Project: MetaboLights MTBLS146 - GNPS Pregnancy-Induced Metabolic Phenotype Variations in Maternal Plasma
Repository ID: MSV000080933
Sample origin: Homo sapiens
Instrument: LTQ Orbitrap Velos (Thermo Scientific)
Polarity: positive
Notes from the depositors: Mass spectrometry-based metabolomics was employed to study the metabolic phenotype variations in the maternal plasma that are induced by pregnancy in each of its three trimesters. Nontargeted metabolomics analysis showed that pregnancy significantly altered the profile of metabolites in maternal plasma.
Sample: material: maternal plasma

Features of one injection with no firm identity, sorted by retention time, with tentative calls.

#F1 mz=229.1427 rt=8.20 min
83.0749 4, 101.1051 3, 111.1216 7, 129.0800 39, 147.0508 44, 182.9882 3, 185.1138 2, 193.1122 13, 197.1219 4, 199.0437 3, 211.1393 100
Tentative composition C12H21O4+. Some main peaks are unassigned, so the spectrum may be mixed.

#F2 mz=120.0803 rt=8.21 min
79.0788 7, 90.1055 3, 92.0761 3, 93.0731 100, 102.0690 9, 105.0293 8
Tentative composition C8H10N+. This scan alone may not settle the call. Some main peaks are unassigned, so the spectrum may be mixed.

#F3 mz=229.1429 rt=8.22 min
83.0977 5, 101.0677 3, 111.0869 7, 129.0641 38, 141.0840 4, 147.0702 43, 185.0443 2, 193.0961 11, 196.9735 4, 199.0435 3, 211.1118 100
Tentative composition C12H21O4+. This scan alone may not settle the call. Some main peaks are unassigned, so the spectrum may be mixed.

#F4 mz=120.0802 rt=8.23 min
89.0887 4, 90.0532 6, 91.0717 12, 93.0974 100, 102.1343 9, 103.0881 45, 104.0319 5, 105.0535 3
Tentative composition C8H10N+. This scan alone may not settle the call. Some main peaks are unassigned, so the spectrum may be mixed.

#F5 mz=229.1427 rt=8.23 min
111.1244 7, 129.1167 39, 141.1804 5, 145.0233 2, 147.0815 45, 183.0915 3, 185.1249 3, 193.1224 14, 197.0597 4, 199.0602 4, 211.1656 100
Tentative composition C12H21O4+. This scan alone may not settle the call. Some main peaks are unassigned, so the spectrum may be mixed.

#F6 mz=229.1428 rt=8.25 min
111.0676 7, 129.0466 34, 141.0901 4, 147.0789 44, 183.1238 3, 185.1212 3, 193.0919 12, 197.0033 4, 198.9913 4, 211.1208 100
Tentative composition C12H21O4+. This scan alone may not settle the call. Some main peaks are unassigned, so the spectrum may be mixed.

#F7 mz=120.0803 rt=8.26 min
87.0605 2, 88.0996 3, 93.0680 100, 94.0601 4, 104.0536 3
Tentative composition C8H10N+. This scan alone may not settle the call. Some main peaks are unassigned, so the spectrum may be mixed.

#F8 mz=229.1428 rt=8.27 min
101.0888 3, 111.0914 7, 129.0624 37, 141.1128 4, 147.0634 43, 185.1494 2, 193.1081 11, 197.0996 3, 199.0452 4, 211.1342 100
Tentative composition C12H21O4+. This scan alone may not settle the call.
Assigned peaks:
  211.1342: C12H19O3+ (H2O lost)

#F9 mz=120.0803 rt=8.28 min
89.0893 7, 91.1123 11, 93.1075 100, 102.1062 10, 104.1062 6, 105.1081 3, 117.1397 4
Tentative composition C8H10N+. This scan alone may not settle the call. Some main peaks are unassigned, so the spectrum may be mixed.

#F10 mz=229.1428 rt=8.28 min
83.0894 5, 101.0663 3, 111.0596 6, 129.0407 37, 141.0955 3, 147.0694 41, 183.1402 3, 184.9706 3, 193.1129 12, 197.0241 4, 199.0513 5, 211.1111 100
The ion is C12H21O4+. This scan alone may not settle the call. Some main peaks are unassigned, so the spectrum may be mixed.

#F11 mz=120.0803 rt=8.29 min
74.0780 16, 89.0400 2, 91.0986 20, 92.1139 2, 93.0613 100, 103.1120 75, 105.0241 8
Tentative composition C8H10N+. This scan alone may not settle the call. Some main peaks are unassigned, so the spectrum may be mixed.

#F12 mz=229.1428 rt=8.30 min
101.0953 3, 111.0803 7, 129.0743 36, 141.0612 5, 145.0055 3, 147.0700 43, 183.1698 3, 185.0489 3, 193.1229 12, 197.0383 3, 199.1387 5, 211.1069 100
Tentative composition C12H21O4+. This scan alone may not settle the call. Some main peaks are unassigned, so the spectrum may be mixed.

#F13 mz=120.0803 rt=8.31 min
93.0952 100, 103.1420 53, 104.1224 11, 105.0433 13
Tentative composition C8H10N+. This scan alone may not settle the call. Some main peaks are unassigned, so the spectrum may be mixed.

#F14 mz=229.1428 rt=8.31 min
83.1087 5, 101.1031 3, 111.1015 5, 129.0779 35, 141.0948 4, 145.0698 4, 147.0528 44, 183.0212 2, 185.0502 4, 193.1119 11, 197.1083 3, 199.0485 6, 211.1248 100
Tentative composition C12H21O4+. This scan alone may not settle the call. Some main peaks are unassigned, so the spectrum may be mixed.

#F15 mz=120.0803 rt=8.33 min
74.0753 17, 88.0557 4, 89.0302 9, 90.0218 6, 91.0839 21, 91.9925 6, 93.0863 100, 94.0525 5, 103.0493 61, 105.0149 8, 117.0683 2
Tentative composition C8H10N+. This scan alone may not settle the call. Some main peaks are unassigned, so the spectrum may be mixed.

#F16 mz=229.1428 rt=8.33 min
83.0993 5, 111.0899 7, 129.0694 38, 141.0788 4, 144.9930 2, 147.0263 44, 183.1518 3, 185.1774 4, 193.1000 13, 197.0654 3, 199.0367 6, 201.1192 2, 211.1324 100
Tentative composition C12H21O4+. This scan alone may not settle the call.
Assigned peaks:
  129.0694: C10H9+
  211.1324: C12H19O3+ (H2O lost)

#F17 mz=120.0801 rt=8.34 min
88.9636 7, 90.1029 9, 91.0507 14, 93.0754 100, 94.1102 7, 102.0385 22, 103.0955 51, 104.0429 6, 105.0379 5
Tentative composition C8H10N+. This scan alone may not settle the call. Some main peaks are unassigned, so the spectrum may be mixed.

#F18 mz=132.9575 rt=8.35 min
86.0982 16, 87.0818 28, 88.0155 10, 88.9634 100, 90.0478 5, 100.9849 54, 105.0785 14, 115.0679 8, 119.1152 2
Reads as inorganic or metal-containing ion. This scan alone may not settle the call.

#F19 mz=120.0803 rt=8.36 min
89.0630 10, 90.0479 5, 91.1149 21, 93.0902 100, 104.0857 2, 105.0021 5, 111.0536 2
Tentative composition C8H10N+. This scan alone may not settle the call. Some main peaks are unassigned, so the spectrum may be mixed.

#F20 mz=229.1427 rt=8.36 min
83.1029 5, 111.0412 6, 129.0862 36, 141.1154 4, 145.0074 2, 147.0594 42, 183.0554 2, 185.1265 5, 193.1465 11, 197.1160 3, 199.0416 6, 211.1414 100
Tentative composition C12H21O4+. This scan alone may not settle the call. Some main peaks are unassigned, so the spectrum may be mixed.

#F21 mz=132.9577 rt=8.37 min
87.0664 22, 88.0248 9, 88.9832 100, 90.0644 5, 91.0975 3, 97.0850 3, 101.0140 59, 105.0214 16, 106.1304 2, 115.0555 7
Reads as inorganic or metal-containing ion. This scan alone may not settle the call.

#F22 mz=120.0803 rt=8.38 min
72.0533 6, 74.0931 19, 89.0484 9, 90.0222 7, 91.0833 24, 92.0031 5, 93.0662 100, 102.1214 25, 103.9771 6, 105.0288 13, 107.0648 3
Tentative composition C8H10N+. This scan alone may not settle the call. Some main peaks are unassigned, so the spectrum may be mixed.

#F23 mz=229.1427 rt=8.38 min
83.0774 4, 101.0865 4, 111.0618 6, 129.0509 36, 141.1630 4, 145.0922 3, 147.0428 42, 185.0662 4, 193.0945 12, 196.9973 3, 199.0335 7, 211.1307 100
Tentative composition C12H21O4+. This scan alone may not settle the call.

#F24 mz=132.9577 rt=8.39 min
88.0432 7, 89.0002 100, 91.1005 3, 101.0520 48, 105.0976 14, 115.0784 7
Reads as inorganic or metal-containing ion. This scan alone may not settle the call.

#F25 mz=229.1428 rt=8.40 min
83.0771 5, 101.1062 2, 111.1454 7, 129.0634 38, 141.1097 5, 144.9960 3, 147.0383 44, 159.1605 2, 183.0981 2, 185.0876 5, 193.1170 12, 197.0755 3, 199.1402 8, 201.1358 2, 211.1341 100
C12H21O4+; most likely C12H20O4 as [M+H]+. No structure assigned. This scan alone may not settle the call.
Assigned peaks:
  211.1341: C12H19O3+ (H2O lost)
